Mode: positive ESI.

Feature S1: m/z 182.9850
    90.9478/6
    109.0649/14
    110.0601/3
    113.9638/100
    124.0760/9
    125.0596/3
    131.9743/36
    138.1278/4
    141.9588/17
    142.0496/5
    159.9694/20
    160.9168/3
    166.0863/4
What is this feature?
Likely inorganic or metal-containing ion. Confidence 0.80. RT 84 s.

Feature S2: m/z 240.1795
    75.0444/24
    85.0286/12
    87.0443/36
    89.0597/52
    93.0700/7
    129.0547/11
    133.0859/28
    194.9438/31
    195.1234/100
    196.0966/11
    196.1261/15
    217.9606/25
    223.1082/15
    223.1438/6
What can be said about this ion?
Likely formula C10H22O5 ([M+NH4]+, ion C10H26NO5+). This scan alone may not settle the call. Confidence 0.86. RT 76 s.
Candidates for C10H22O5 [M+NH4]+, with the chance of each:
  3,6,9,12-Tetraoxatetradecan-1-ol, CCOCCOCCOCCOCCO, p=39%
  other, p=61%
Peak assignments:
  75.0444 C3H7O2+
  85.0286 C4H5O2+
  87.0443 C4H7O2+
  89.0597 C4H9O2+
  93.0700 C7H9+
  129.0547 C6H9O3+
  195.1234 C8H19O5+ loss of C2H7N

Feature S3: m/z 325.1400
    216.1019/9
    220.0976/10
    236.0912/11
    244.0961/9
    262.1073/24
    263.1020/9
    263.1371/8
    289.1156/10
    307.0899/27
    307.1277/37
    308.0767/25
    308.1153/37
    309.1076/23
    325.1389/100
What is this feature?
Best ion formula, uncertain: C15H21N2O6+. Confidence 0.81. RT 84 s.
Peak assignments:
  216.1019 C13H14NO2+
  220.0976 C12H14NO3+
  236.0912 C12H14NO4+ loss of C3H7NO2
  244.0961 C14H14NO3+ loss of CH7NO3
  262.1073 C14H16NO4+ loss of CH5NO2
  263.1020 C13H15N2O4+ loss of C2H6O2
  307.1277 C15H19N2O5+ loss of H2O
  309.1076 C14H17N2O6+ loss of CH4
  325.1389 C15H21N2O6+ precursor

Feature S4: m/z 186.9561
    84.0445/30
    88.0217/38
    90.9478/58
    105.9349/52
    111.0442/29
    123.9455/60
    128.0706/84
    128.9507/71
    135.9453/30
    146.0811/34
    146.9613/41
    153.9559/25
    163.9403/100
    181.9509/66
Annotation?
Likely iron adduct ion: FeC4H5NO4+. This scan alone may not settle the call. Confidence 0.91. RT 82 s.

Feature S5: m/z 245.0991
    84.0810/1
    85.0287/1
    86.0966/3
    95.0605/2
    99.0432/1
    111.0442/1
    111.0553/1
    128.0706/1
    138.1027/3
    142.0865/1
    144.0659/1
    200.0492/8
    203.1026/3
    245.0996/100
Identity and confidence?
Small ions: 111.0553 C5H7N2O+, 95.0605 C5H7N2+, 86.0966 C5H12N+. Possible markers: 86.0966 (leucine or isoleucine immonium). No confident formula. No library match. RT 83 s.

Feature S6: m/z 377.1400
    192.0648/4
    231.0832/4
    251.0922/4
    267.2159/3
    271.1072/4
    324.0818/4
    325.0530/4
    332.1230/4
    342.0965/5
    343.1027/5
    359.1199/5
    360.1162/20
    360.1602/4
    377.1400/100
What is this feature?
Formula candidates: C19H23FN2O3P+ 0.53. The first would be C19H22FN2O3P as [M+H]+. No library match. RT 70 s.

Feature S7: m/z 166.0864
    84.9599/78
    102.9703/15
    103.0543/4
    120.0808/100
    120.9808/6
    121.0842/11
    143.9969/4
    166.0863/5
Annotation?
[M+H]+ of C9H11NO2, probably Phenylalanine, NC(Cc1ccccc1)C(=O)O. Some main peaks are unassigned, so the spectrum may be mixed. RT 90 s.

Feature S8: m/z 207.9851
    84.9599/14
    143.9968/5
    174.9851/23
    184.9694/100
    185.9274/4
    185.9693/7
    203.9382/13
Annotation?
Likely inorganic or metal-containing ion. Confidence 0.80. RT 88 s.

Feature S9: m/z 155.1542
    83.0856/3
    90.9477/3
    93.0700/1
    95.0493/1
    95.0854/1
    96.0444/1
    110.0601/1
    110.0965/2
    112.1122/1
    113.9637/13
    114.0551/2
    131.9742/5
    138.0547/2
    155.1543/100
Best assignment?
Neutral losses: C2H7N to 110.0965. Small ions: 112.1122 C7H14N+, 110.0965 C7H12N+, 95.0854 C7H11+, 83.0856 C6H11+. No confident formula. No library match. RT 74 s.

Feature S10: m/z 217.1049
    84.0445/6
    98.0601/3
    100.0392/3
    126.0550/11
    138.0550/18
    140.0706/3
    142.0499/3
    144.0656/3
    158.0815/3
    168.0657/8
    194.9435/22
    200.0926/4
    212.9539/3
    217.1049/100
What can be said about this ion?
Likely inorganic or metal-containing ion. This scan alone may not settle the call. Confidence 0.78. RT 69 s.

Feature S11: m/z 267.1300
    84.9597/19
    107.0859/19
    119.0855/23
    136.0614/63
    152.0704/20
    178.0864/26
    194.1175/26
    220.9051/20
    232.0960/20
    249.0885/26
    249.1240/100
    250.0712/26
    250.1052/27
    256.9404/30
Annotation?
Small ions: 107.0859 C8H11+. No confident formula. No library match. RT 91 s.

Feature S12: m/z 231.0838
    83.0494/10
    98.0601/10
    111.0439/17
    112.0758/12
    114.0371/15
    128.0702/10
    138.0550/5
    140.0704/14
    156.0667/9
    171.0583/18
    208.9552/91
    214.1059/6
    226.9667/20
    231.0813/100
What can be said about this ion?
Likely inorganic or metal-containing ion. This scan alone may not settle the call. Confidence 0.78. RT 70 s.

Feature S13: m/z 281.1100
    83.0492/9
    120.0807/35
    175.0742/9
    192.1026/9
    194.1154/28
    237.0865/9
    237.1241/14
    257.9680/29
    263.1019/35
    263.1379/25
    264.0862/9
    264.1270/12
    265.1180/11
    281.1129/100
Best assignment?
Small ions: 120.0807 C8H10N+. Possible markers: 120.0807 (phenylalanine immonium). No confident formula. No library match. RT 87 s.

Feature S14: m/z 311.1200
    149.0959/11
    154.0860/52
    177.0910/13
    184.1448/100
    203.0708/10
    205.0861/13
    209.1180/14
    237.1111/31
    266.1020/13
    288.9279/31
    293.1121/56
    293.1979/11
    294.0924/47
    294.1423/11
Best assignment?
Neutral losses: NH3 to 294.0924. Formula candidates: C12H20N2NaO6+ 0.15. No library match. RT 79 s.

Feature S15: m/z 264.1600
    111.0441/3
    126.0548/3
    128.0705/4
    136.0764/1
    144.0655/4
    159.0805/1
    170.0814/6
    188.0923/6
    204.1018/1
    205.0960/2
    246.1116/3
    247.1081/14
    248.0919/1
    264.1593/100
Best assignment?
Small ions: 144.0655 C6H10NO3+, 136.0764 C8H10NO+. No confident formula. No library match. RT 80 s.

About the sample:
Source given for the study: environmental samples
Mass spectrometer: Q Exactive
Preparation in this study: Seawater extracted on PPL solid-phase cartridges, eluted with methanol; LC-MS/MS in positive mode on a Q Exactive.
This injection: extract: PPL solid-phase extraction; material: seawater dissolved organic matter; method: positive mode
Data set: Marine DOM Hawaii K-Bay Survey
Accession: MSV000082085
